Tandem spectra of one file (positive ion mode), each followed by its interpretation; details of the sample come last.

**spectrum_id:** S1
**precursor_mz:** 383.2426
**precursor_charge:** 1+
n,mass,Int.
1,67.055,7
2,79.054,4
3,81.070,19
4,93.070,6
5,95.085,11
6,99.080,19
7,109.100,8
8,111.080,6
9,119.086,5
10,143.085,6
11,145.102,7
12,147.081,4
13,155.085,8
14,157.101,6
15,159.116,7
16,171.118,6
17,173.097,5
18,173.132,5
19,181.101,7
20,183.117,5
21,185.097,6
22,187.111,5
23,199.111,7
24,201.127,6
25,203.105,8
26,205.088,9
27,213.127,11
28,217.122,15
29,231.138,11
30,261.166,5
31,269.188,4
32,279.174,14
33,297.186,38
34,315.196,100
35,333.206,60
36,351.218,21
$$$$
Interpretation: Likely formula C21H34O6 ([M+H]+, ion C21H35O6+). It comes off at 635 s. CE 32.
Peaks: m/z 351.218 C20H31O5+ loss of CH4O; m/z 333.206 C20H29O4+ loss of CH6O2; m/z 315.196 C20H27O3+ loss of CH8O3; m/z 297.186 C20H25O2+ loss of CH10O4; m/z 279.174 C20H23O+; m/z 201.127 C14H17O+; m/z 187.111 C13H15O+; m/z 185.097 C13H13O+; m/z 183.117 C14H15+; m/z 181.101 C14H13+; m/z 173.097 C12H13O+; m/z 171.118 C13H15+; m/z 159.116 C12H15+; m/z 157.101 C12H13+; m/z 155.085 C12H11+; m/z 147.081 C10H11O+; m/z 145.102 C11H13+; m/z 143.085 C11H11+; m/z 119.086 C9H11+; m/z 111.080 C7H11O+; m/z 109.100 C8H13+; m/z 99.080 C6H11O+; m/z 95.085 C7H11+; m/z 93.070 C7H9+; m/z 81.070 C6H9+; m/z 79.054 C6H7+; m/z 67.055 C5H7+

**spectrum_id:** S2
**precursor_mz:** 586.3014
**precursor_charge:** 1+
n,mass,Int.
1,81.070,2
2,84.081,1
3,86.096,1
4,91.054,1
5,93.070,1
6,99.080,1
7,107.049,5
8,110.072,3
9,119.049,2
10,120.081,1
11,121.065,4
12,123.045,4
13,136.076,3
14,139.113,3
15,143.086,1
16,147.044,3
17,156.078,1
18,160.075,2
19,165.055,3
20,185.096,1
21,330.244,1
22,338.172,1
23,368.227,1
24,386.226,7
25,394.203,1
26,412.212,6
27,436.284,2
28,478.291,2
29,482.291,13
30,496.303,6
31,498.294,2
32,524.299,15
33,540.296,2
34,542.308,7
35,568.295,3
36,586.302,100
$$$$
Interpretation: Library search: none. No confident formula. Losses from the precursor: CH2O2 to 540.296. Low-mass fragments fit 143.086 C11H11+, 136.076 C8H10NO+, 121.065 C8H9O+, 120.081 C8H10N+, 110.072 C5H8N3+, 107.049 C7H7O+, 99.080 C6H11O+, 93.070 C7H9+, 91.054 C7H7+, 86.096 C5H12N+, 84.081 C5H10N+, 81.070 C6H9+. It comes off at 635 s. CE 32.

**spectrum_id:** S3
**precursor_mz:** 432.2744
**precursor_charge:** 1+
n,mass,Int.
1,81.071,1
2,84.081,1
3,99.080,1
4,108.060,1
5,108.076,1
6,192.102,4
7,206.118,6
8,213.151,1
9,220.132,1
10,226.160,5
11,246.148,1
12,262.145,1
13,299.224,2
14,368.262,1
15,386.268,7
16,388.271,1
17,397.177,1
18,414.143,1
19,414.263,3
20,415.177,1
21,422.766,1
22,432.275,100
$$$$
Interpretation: Ion formula probably C25H38NO5+. It comes off at 635 s. CE 32.
Peaks: m/z 432.275 precursor; m/z 414.263 C25H36NO4+ loss of H2O; m/z 386.268 C24H36NO3+ loss of CH2O2; m/z 299.224 C20H29NO+•; m/z 246.148 C15H20NO2+; m/z 226.160 C16H20N+; m/z 206.118 C12H16NO2+; m/z 192.102 C11H14NO2+; m/z 99.080 C6H11O+; m/z 84.081 C5H10N+; m/z 81.071 C6H9+

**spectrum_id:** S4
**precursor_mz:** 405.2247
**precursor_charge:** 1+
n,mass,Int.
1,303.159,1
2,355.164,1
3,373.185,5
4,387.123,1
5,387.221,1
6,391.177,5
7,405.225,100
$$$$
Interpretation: Ion formula probably C21H34NaO6+. This scan alone may not settle the call. It comes off at 636 s. CE 32.

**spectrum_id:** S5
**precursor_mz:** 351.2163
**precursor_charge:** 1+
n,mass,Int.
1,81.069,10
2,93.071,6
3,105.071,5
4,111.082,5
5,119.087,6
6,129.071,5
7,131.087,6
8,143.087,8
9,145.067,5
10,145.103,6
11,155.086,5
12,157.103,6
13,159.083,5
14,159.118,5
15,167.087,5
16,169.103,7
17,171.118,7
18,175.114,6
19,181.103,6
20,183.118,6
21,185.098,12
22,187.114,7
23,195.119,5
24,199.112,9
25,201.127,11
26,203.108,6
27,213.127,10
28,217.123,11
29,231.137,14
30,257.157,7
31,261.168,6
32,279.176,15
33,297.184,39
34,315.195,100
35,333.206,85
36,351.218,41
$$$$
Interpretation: Likely formula C20H30O5 ([M+H]+, ion C20H31O5+). It comes off at 636 s. CE 32.
Peaks: m/z 351.218 precursor; m/z 333.206 C20H29O4+ loss of H2O; m/z 315.195 C20H27O3+ loss of 2 H2O; m/z 297.184 C20H25O2+ loss of 3 H2O; m/z 231.137 C15H19O2+; m/z 217.123 C14H17O2+; m/z 201.127 C14H17O+; m/z 155.086 C12H11+; m/z 93.071 C7H9+; m/z 81.069 C6H9+

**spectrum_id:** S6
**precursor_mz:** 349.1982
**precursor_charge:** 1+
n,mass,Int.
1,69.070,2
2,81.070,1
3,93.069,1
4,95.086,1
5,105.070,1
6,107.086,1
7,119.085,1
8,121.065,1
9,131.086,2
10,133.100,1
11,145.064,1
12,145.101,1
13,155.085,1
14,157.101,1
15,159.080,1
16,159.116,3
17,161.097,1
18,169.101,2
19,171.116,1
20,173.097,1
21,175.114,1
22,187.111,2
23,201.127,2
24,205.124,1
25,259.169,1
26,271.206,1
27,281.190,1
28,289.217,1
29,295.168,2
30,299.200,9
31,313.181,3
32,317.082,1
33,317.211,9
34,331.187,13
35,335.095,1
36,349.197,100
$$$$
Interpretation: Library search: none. No confident formula. Losses from the precursor: H2O to 331.187, 3 H2O to 295.168. Low-mass fragments fit 171.116 C13H15+, 169.101 C13H13+, 159.116 C12H15+, 157.101 C12H13+, 155.085 C12H11+, 145.101 C11H13+, 121.065 C8H9O+, 119.085 C9H11+, 105.070 C8H9+, 95.086 C7H11+, 93.069 C7H9+, 81.070 C6H9+, 69.070 C5H9+. It comes off at 637 s. CE 32.

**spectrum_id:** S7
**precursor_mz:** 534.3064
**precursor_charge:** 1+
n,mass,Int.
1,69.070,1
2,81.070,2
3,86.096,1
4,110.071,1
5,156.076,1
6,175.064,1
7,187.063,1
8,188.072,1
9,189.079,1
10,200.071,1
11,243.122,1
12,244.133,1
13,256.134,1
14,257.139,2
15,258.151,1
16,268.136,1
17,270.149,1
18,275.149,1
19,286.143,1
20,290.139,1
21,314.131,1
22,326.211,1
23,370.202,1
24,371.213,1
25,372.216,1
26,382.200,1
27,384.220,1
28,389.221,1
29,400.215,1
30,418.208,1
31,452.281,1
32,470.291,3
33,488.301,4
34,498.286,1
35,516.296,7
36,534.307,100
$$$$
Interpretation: Ion formula probably C29H44NO8+. It comes off at 637 s. CE 32.
Peaks: m/z 534.307 precursor; m/z 516.296 C29H42NO7+ loss of H2O; m/z 498.286 C29H40NO6+ loss of 2 H2O; m/z 488.301 C28H42NO6+ loss of CH2O2; m/z 470.291 C28H40NO5+ loss of CH2O2 + H2O; m/z 452.281 C28H38NO4+ loss of CH6O4; m/z 372.216 C22H30NO4+; m/z 370.202 C22H28NO4+; m/z 326.211 C21H28NO2+; m/z 290.139 C16H20NO4+; m/z 286.143 C17H20NO3+; m/z 275.149 C13H23O6+; m/z 270.149 C17H20NO2+; m/z 257.139 C13H21O5+; m/z 256.134 C16H18NO2+; m/z 244.133 C15H18NO2+; m/z 200.071 C12H10NO2+; m/z 189.079 C11H11NO2+•; m/z 188.072 C11H10NO2+; m/z 187.063 C11H9NO2+•; m/z 86.096 C5H12N+; m/z 81.070 C6H9+; m/z 69.070 C5H9+

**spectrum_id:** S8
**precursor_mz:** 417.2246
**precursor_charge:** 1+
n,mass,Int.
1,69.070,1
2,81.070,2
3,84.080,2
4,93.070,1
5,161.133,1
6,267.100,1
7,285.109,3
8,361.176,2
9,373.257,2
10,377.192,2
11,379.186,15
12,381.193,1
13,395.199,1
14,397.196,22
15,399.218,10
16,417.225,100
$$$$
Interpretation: Likely formula C22H34O6 ([M+Na]+, ion C22H34NaO6+). It comes off at 638 s. CE 32.

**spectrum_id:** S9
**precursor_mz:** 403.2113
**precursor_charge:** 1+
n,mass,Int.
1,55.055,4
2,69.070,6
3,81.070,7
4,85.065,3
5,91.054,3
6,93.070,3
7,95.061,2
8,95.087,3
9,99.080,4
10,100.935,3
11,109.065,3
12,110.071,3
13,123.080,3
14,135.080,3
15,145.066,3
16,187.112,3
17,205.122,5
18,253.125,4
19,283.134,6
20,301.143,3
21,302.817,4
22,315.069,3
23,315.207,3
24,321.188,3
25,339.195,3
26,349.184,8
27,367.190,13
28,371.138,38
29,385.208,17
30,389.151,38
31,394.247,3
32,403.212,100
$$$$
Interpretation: Ion formula probably C23H31O6+. It comes off at 638 s. CE 32.

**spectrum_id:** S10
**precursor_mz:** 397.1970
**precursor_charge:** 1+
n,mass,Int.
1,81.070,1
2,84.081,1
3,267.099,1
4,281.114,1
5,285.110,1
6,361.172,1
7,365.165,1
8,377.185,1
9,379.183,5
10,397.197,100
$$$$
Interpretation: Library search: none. No confident formula. Low-mass fragments fit 84.081 C5H10N+, 81.070 C6H9+. It comes off at 638 s. CE 32.

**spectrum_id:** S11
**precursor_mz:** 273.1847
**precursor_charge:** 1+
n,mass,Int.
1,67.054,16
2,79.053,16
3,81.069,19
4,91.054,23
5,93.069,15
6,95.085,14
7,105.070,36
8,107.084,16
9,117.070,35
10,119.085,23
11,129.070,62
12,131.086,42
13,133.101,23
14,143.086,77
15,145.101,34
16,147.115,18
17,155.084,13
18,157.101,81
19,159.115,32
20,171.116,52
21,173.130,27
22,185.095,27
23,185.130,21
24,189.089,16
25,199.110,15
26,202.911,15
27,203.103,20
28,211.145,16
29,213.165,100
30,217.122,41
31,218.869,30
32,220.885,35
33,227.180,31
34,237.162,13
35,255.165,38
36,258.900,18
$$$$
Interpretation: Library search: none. Candidate ion formulas, none certain: C18H25O2+ (score 0.84, explains 68%). If C18H25O2+: peaks explained: 227.180 C17H23+, 217.122 C14H17O2+, 213.165 C16H21+, 171.116 C13H15+, 157.101 C12H13+, 145.101 C11H13+, 143.086 C11H11+, 133.101 C10H13+, 131.086 C10H11+, 129.070 C10H9+, 119.085 C9H11+, 117.070 C9H9+, 105.070 C8H9+, 95.085 C7H11+, 93.069 C7H9+, 91.054 C7H7+, 81.069 C6H9+, 79.053 C6H7+, 67.054 C5H7+. Losses from the precursor: CH2O2 to 227.180, C4H8 to 217.122, C2H4O2 to 213.165. It comes off at 638 s. CE 32.

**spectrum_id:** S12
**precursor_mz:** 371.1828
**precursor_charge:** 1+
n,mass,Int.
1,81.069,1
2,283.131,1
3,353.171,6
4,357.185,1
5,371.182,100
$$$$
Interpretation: Likely formula C20H28O5 ([M+Na]+, ion C20H28NaO5+). It comes off at 639 s. CE 32.

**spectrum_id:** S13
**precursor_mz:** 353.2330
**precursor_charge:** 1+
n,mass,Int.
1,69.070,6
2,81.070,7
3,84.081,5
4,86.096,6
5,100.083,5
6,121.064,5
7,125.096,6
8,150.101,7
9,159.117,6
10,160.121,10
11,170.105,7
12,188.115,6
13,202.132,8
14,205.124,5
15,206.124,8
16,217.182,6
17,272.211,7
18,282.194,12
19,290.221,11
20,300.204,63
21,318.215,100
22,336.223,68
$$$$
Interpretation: Composition C20H33O5+; not identified further. This scan alone may not settle the call. Some main peaks are unassigned, so the spectrum may be mixed. It comes off at 640 s. CE 32.

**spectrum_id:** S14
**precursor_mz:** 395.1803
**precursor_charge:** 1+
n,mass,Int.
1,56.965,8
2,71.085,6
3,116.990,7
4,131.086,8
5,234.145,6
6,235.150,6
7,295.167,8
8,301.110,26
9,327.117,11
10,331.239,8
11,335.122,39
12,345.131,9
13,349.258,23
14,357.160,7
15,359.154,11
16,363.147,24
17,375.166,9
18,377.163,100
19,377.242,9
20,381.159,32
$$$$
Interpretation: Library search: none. No confident formula. Low-mass fragments fit 131.086 C10H11+, 71.085 C5H11+. The spectrum may be mixed. It comes off at 640 s. CE 32.

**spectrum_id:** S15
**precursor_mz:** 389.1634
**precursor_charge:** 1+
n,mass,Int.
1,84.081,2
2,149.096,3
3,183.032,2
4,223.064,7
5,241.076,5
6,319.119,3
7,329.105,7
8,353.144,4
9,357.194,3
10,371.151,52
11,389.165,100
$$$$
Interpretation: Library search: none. Candidate ion formulas, none certain: C20H26N2O4P+ (score 0.40, explains 66%). Low-mass fragments fit 149.096 C10H13O+. It comes off at 641 s. CE 32.

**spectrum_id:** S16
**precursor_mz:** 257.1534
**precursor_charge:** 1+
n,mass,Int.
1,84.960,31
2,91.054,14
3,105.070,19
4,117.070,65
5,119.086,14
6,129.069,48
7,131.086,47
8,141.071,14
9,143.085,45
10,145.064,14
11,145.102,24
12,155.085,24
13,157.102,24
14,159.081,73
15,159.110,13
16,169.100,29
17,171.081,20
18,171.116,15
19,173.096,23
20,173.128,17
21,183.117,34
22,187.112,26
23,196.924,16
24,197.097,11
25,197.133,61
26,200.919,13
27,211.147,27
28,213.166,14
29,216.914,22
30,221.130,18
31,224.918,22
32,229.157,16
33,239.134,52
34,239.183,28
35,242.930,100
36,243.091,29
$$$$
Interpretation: Ion formula probably C17H21O2+. It comes off at 641 s. CE 32.
Peaks: m/z 211.147 C16H19+ loss of CH2O2; m/z 197.133 C15H17+ loss of C2H4O2; m/z 197.097 C14H13O+ loss of C3H8O; m/z 187.112 C13H15O+ loss of C4H6O; m/z 183.117 C14H15+ loss of C3H6O2; m/z 173.096 C12H13O+ loss of C5H8O; m/z 171.081 C12H11O+ loss of C5H10O; m/z 159.081 C11H11O+ loss of C6H10O; m/z 157.102 C12H13+; m/z 155.085 C12H11+; m/z 145.102 C11H13+; m/z 145.064 C10H9O+; m/z 143.085 C11H11+; m/z 141.071 C11H9+; m/z 131.086 C10H11+; m/z 129.069 C10H9+; m/z 119.086 C9H11+; m/z 117.070 C9H9+; m/z 105.070 C8H9+; m/z 91.054 C7H7+

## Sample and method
Source: Homo sapiens
Instrument: Thermo Q Exactive HF-X Orbitrap
Sample metadata: birth outcome: Not-live birth; material: seminal plasma; clinical group: low semen quality; seminal quality: LSQ; chromatography: Reversed phase; Acquity UPLC HSS T3 C18 (100 x 2.1mm, 1.8um)
Project: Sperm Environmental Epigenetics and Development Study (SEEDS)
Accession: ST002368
